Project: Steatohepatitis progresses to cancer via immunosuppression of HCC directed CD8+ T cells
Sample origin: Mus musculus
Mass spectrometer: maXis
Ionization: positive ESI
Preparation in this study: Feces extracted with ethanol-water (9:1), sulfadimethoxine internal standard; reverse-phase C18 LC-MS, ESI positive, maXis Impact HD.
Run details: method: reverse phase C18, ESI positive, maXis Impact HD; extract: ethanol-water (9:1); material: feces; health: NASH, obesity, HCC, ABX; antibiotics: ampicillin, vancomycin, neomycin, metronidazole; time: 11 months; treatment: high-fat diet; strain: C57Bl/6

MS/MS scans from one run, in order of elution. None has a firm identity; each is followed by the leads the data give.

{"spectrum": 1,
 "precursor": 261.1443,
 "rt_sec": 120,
 "peakList": [[261.1452,100.0,"C11H21N2O5+ precursor"],[86.0959,96.7,"C5H12N+"],[132.1010,43.7,"C6H14NO2+"],[243.1334,31.1,"C11H19N2O4+ (loss of H2O)"],[120.0818,29.2,"C8H10N+"],[175.1186,20.7],[84.0440,19.1,"C4H6NO+"],[244.1201,17.4],[84.0807,16.7,"C5H10N+"],[130.0493,14.1,"C5H8NO3+"],[136.0726,14.1],[198.1171,13.6],[129.1011,12.0],[130.0884,12.0],[170.0603,10.3],[132.0824,9.3],[116.0800,9.2],[113.0654,9.1],[245.0961,9.1],[197.1276,8.3,"C10H17N2O2+ (loss of CH2O2 + H2O)"],[144.0764,8.1],[133.1026,7.6],[150.0602,7.5],[148.1166,7.2],[147.1160,6.7],[103.0547,6.2,"C8H7+"],[104.0533,6.2],[227.1234,6.1],[138.0975,5.6],[167.1174,5.5,"C9H15N2O+ (loss of C2H6O4)"],[216.0849,5.5],[87.0272,5.4],[121.0823,5.4],[157.1324,5.3],[133.0302,5.1],[244.2148,5.0]]}
ID: [M+H]+ of C11H20N2O5; a weak lead is gamma-Glutamylleucine, CC(C)CC(NC(=O)CCC(N)C(=O)O)C(=O)O or something close to it.
Possible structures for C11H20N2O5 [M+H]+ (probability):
  gamma-Glutamylleucine, CC(C)CC(NC(=O)CCC(N)C(=O)O)C(=O)O (0.23)
  gamma-Glu-Ile, CCC(C)C(NC(=O)CCC(N)C(=O)O)C(=O)O (0.17)
  Glu-Leu, CC(C)CC(NC(=O)C(N)CCC(=O)O)C(=O)O (0.03)
  not listed (0.57)

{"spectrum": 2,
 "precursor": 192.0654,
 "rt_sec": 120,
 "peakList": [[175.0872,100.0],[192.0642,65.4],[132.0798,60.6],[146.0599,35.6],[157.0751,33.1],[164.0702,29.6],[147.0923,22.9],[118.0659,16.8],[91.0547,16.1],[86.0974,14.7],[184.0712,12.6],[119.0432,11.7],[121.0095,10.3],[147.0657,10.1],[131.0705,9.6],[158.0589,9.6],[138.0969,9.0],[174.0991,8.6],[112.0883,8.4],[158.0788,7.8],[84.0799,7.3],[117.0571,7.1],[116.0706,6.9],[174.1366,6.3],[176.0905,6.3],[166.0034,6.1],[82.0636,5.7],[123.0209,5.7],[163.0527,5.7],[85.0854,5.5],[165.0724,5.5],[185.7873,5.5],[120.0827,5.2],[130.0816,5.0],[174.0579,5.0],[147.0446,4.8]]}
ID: Best ion formula, uncertain: C10H10NO3+. A better scan would help confirm this.

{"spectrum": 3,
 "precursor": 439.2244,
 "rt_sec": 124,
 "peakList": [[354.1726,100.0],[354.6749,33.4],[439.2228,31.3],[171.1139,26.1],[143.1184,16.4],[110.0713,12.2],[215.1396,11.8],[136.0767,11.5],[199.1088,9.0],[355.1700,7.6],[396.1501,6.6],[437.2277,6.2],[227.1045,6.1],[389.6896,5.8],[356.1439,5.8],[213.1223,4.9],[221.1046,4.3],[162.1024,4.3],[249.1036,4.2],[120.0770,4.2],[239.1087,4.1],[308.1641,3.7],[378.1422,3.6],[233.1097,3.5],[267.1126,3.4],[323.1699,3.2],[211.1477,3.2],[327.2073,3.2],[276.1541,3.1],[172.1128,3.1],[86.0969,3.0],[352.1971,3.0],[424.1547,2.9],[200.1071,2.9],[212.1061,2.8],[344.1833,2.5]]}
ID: By mass alone: 143.1184 C7H15N2O+, 110.0713 C5H8N3+.

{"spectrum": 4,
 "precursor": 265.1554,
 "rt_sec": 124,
 "peakList": [[120.0810,100.0,"C8H10N+"],[265.1537,57.3,"C14H21N2O3+ precursor"],[121.0828,10.5],[86.0967,9.4,"C5H12N+"],[175.1225,6.2,"C11H15N2+ (loss of C3H6O3)"],[104.0527,6.0],[136.0765,5.9,"C8H10NO+"],[84.0450,5.0,"C4H6NO+"],[129.1044,4.7],[84.0801,4.5,"C5H10N+"],[156.0780,4.5],[116.0753,4.4],[110.0681,4.4],[118.0864,4.4,"C5H12NO2+"],[103.0565,4.1],[185.1613,3.2],[206.1210,3.2],[248.1753,3.2],[199.1295,3.1],[167.0790,2.9],[197.1441,2.9],[102.0576,2.8],[105.0532,2.8],[228.1382,2.8],[205.0940,2.7],[132.1004,2.5],[191.0806,2.4],[255.1895,2.4],[99.0589,2.3],[130.0544,2.2],[183.1517,2.2],[254.1923,2.2],[100.0555,2.1],[119.0506,2.1],[205.1550,2.1],[217.1404,2.1]]}
ID: [M+H]+ of C14H20N2O3; probably Phenylalanylvaline, CC(C)C(NC(=O)C(N)Cc1ccccc1)C(=O)O or a near isomer.
Possible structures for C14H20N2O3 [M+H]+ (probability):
  Phenylalanylvaline, CC(C)C(NC(=O)C(N)Cc1ccccc1)C(=O)O (0.87)
  not listed (0.13)

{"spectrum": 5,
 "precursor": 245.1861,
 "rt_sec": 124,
 "peakList": [[86.0962,100.0,"C5H12N+"],[245.1863,65.2,"C12H25N2O3+ precursor"],[132.1031,7.6],[147.1100,6.2],[129.1031,5.5,"C6H13N2O+"],[87.0989,5.3],[130.0881,4.9],[199.1763,4.4],[84.0794,4.1],[227.1433,3.9],[201.1246,3.4],[187.0962,2.7],[204.1331,2.7],[200.1847,2.6],[94.0661,2.5],[85.0279,2.4],[120.0812,2.4],[116.0738,2.1],[186.1228,1.9],[229.1205,1.8],[170.0584,1.8],[136.0753,1.7],[175.1179,1.7],[221.1159,1.6],[132.0790,1.5],[122.0775,1.4],[110.0231,1.4],[118.0804,1.4],[229.1546,1.4],[121.0863,1.4],[187.1431,1.3],[142.0920,1.2],[235.1396,1.2],[142.1138,1.2],[212.1380,1.2]]}
ID: Likely formula C12H24N2O3 ([M+H]+, ion C12H25N2O3+). A better scan would help confirm this.
Possible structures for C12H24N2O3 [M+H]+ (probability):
  2-(6-aminohexanoylamino)-4-methylpentanoic acid, CC(C)CC(NC(=O)CCCCCN)C(=O)O (0.34)
  2-(5-aminohexanoylamino)-4-methylpentanoic acid, CC(C)CC(NC(=O)CCCC(C)N)C(=O)O (0.08)
  not listed (0.58)

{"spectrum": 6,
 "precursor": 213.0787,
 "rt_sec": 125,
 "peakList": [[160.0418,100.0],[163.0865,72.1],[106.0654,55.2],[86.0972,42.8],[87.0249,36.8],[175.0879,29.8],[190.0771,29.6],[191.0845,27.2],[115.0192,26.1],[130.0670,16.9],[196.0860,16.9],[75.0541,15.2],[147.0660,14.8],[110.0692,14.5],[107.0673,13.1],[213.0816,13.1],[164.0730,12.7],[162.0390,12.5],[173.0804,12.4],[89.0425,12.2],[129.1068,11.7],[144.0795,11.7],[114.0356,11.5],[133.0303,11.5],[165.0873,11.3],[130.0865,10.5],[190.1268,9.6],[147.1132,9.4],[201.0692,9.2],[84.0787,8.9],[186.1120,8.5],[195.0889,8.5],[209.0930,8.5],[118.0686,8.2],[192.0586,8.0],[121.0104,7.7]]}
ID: By mass alone: 106.0654 C7H8N+.

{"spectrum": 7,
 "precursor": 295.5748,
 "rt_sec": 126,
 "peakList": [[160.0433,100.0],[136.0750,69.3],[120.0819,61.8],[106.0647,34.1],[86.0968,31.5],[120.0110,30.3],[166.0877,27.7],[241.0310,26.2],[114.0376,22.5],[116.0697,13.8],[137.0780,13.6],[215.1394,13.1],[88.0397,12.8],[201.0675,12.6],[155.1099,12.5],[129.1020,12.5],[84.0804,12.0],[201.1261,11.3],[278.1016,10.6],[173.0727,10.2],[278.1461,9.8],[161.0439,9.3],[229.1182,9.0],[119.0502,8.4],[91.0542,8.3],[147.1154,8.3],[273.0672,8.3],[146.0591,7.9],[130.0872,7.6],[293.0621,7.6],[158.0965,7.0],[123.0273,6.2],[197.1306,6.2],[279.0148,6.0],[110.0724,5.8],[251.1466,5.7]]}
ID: By mass alone: 91.0542 C7H7+, 88.0397 C3H6NO2+, 86.0968 C5H12N+, 84.0804 C5H10N+. Often a marker: 86.0968 (leucine or isoleucine immonium); isomers are possible.

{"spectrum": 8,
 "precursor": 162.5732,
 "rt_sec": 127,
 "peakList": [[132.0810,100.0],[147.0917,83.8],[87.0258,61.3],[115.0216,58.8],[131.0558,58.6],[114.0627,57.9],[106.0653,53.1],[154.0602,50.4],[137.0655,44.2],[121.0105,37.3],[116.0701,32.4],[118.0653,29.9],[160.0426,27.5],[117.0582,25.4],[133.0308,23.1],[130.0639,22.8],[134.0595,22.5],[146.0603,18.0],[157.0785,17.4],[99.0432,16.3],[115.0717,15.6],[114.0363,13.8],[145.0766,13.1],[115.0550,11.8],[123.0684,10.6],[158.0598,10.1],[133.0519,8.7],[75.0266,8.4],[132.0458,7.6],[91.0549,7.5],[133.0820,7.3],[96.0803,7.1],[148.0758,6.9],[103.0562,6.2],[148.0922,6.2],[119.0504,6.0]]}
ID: No annotation.

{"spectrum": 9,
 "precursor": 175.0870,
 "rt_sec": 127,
 "peakList": [[175.0859,100.0,"C10H11N2O+ precursor"],[147.0912,29.2,"C9H11N2+ (loss of CO)"],[132.0812,26.6,"C9H10N+ (loss of HNCO)"],[91.0567,7.6],[158.0618,7.3],[147.0619,6.5],[157.0768,6.1,"C10H9N2+ (loss of H2O)"],[136.0557,5.6],[117.0581,5.4,"C8H7N+•"],[153.0512,4.6],[107.0462,4.3],[82.0502,3.7],[118.0720,3.7],[132.0452,3.0,"C8H6NO+ (loss of C2H5N)"],[134.0612,2.9],[146.0620,2.8],[128.0540,2.7],[80.0513,2.6],[148.0793,2.5],[81.0440,2.4,"C4H5N2+ (loss of C6H6O)"],[103.0420,2.3],[157.1082,2.2],[120.0817,2.0,"C8H10N+ (loss of C2HNO)"],[86.0939,1.9],[162.0310,1.9],[149.1403,1.8],[133.0341,1.7]]}
ID: Likely formula C10H10N2O ([M+H]+, ion C10H11N2O+). A better scan would help confirm this.

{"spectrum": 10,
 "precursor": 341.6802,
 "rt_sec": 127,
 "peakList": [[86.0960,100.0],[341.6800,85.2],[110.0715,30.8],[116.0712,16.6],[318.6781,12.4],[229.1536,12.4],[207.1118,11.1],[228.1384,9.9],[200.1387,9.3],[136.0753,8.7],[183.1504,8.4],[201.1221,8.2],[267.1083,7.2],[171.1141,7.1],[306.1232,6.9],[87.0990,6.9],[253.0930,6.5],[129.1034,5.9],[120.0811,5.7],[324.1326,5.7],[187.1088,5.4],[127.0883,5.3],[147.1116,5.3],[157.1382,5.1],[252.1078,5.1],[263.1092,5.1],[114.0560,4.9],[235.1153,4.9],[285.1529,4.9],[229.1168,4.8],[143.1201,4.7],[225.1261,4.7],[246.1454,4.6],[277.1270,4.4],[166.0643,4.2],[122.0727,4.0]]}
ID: By mass alone: 136.0753 C8H10NO+, 120.0811 C8H10N+, 110.0715 C5H8N3+, 86.0960 C5H12N+. Often a marker: 110.0715 (histidine immonium), 86.0960 (leucine or isoleucine immonium); isomers are possible.

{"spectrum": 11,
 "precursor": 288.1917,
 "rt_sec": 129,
 "peakList": [[143.1179,100.0,"C7H15N2O+"],[86.0962,84.9,"C5H12N+"],[129.1024,82.5,"C6H13N2O+"],[171.1137,81.2,"C8H15N2O2+"],[157.0980,68.1,"C7H13N2O2+"],[288.1957,40.6],[132.1020,35.8,"C6H14NO2+"],[116.0715,25.5,"C5H10NO2+"],[147.1142,13.1],[118.0843,12.3],[120.0808,11.7,"C8H10N+"],[158.1014,10.6],[144.1218,10.0],[209.2059,8.4],[177.1006,8.2],[201.1224,7.5],[84.0784,7.2],[173.1254,7.1],[207.1148,7.0],[130.0887,6.8],[244.1687,6.4],[87.1012,6.1],[279.1743,6.1],[172.1178,6.0],[286.6847,5.8],[228.1313,5.6],[260.2027,5.1],[156.0830,5.0],[130.1031,4.9],[229.1210,4.8],[281.1568,4.7],[286.1766,4.6],[117.0768,4.6],[75.0552,4.4,"C2H7N2O+"],[136.0757,4.3,"C8H10NO+"],[159.1106,4.3]]}
ID: Likely formula C13H25N3O4 ([M+H]+, ion C13H26N3O4+). A better scan would help confirm this.
Possible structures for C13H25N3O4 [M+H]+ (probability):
  Gly-Ile-Val, CCC(C)C(NC(=O)CN)C(=O)NC(C(=O)O)C(C)C (0.12)
  Val-Gly-Ile, CCC(C)C(NC(=O)CNC(=O)C(N)C(C)C)C(=O)O (0.07)
  Gly-Val-Ile, CCC(C)C(NC(=O)C(NC(=O)CN)C(C)C)C(=O)O (0.04)
  Ile-Gly-Val, CCC(C)C(N)C(=O)NCC(=O)NC(C(=O)O)C(C)C (0.03)
  Val-Gly-Leu, CC(C)CC(NC(=O)CNC(=O)C(N)C(C)C)C(=O)O (0.03)
  not listed (0.71)

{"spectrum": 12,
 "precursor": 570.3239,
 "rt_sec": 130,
 "peakList": [[570.3231,100.0,"C25H44N7O8+ precursor"],[215.1387,61.2,"C10H19N2O3+"],[323.1965,30.2,"C17H27N2O4+"],[356.1918,17.6],[257.1270,13.6,"C13H15N5O+•"],[568.2581,12.8],[353.2061,10.9,"C16H27N5O4+•"],[157.0977,10.3,"C7H13N2O2+"],[533.2718,10.1],[245.1883,9.6,"C15H23N3+•"],[551.2741,9.3],[328.1990,8.9,"C14H26N5O4+"],[568.3026,8.3],[324.1335,8.1],[183.1123,7.9,"C9H15N2O2+"],[229.1333,7.9,"C14H17N2O+"],[196.1340,7.8,"C11H18NO2+"],[324.1969,7.6],[254.1483,7.6],[216.1428,7.6],[186.0865,7.2,"C7H12N3O3+"],[371.2223,6.7],[136.0747,6.5,"C6H8N4+•"],[389.2233,6.3],[213.1233,5.3,"C10H17N2O3+"],[129.0652,5.1,"C5H9N2O2+"],[534.2739,4.7],[244.1298,4.3],[274.0913,4.3,"C11H16NO7+"],[357.1980,4.1],[286.1656,4.1],[173.0885,4.1],[567.2820,4.0],[120.0793,3.8],[230.1376,3.7],[354.2226,3.7]]}
ID: Best ion formula, uncertain: C25H44N7O8+.

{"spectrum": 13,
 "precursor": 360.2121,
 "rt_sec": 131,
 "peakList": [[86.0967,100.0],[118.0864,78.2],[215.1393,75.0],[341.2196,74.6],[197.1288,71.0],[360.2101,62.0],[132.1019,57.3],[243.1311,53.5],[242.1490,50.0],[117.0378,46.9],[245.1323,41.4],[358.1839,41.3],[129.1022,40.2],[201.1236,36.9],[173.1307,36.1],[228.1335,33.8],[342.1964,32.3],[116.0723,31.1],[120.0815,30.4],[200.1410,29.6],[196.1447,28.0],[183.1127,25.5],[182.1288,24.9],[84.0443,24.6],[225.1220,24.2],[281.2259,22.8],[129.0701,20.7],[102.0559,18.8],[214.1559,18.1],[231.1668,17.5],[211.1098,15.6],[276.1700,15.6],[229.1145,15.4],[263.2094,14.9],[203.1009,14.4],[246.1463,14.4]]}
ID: By mass alone: 132.1019 C6H14NO2+, 129.1022 C6H13N2O+, 129.0701 C10H9+, 118.0864 C5H12NO2+, 86.0967 C5H12N+, 84.0443 C4H6NO+. Often a marker: 86.0967 (leucine or isoleucine immonium), 84.0443 (glutamate or glutamine fragment); isomers are possible.

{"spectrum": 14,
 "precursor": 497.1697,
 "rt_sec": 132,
 "peakList": [[324.1378,100.0,"C15H22N3O3S+"],[453.1803,80.8,"C20H29N4O6S+ (loss of CO2)"],[325.1417,17.6],[497.1689,16.6,"C21H29N4O8S+ precursor"],[307.1118,15.9,"C15H19N2O3S+"],[106.0652,15.4,"C7H8N+"],[174.0583,13.4,"C7H12NO2S+"],[454.1846,13.2],[175.0869,11.4,"C10H11N2O+"],[191.0846,7.9],[495.2535,7.7],[455.1761,6.8],[128.0518,6.7],[279.1145,6.6],[435.1675,6.5],[147.0912,5.9,"C9H11N2+"],[160.0427,5.6,"C6H10NO2S+"],[261.1048,3.9],[189.0693,3.8],[388.1971,3.8],[187.1069,3.7],[494.2805,3.6],[494.2421,3.5],[326.1365,3.3],[263.1038,3.3],[120.0803,3.3],[136.0749,3.2],[215.1384,3.1],[308.1143,3.0],[130.0689,3.0],[134.0603,2.8],[151.0849,2.8],[245.0929,2.7],[217.1173,2.7],[216.0852,2.6],[175.0598,2.5]]}
ID: Likely formula C21H28N4O8S ([M+H]+, ion C21H29N4O8S+).
Possible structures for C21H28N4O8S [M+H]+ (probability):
  CC1(C)SC(C(NC(=O)C(NC(=O)CCC(N)C(=O)O)c2ccccc2)C(=O)O)NC1C(=O)O (in silico) (0.15)
  not listed (0.85)

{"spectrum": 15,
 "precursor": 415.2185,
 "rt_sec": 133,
 "peakList": [[415.2198,100.0,"C18H31N4O7+ precursor"],[86.0967,66.8,"C5H12N+"],[187.1072,56.1,"C8H15N2O3+"],[229.1560,54.4],[300.1548,52.3,"C13H22N3O5+"],[215.1370,49.2],[116.0697,48.0],[247.1105,34.0],[229.1169,27.5],[413.2417,24.5],[231.1722,21.6,"C14H21N3+•"],[201.1216,21.1],[187.0693,20.0],[413.2018,17.3],[155.0824,16.1,"C7H11N2O2+"],[215.1047,14.4,"C12H13N3O+•"],[212.1015,14.3],[130.0500,13.6,"C5H8NO3+"],[173.1291,13.6,"C8H17N2O2+"],[84.0428,13.4],[284.1240,13.3,"C12H18N3O5+"],[299.1698,13.1],[127.0861,12.5,"C6H11N2O+"],[199.1100,12.2,"C12H13N3+•"],[282.1486,12.2,"C16H18N4O+•"],[130.0861,11.7,"C6H12NO2+"],[175.1162,11.6],[301.1573,11.6],[186.0822,11.5],[272.1657,11.1],[203.1047,10.6,"C11H13N3O+•"],[358.1883,10.2],[143.1171,10.1,"C7H15N2O+"],[203.1382,10.0,"C9H19N2O3+"],[404.7109,10.0],[129.1015,9.9,"C6H13N2O+"]]}
ID: Likely formula C18H30N4O7 ([M+H]+, ion C18H31N4O7+). A better scan would help confirm this.
Possible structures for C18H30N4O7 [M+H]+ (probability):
  CC(C)CC(NC(=O)C(CCC(=O)O)NC(=O)CNC(=O)C1CCCN1)C(=O)O (in silico) (0.06)
  CCC(C)C(NC(=O)C(CCC(=O)O)NC(=O)CNC(=O)C1CCCN1)C(=O)O (in silico) (0.05)
  not listed (0.89)

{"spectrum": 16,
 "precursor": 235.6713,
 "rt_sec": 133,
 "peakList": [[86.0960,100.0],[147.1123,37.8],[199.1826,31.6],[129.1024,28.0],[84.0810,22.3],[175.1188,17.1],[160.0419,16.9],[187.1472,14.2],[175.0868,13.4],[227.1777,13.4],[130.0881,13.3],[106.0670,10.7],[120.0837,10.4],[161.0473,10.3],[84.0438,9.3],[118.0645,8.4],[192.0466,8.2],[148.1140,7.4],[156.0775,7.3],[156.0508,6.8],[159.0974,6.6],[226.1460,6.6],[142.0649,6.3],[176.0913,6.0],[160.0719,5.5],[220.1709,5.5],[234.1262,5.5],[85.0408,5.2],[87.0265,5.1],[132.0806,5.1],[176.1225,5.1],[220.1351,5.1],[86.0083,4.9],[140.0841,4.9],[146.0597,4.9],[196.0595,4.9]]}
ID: No annotation.
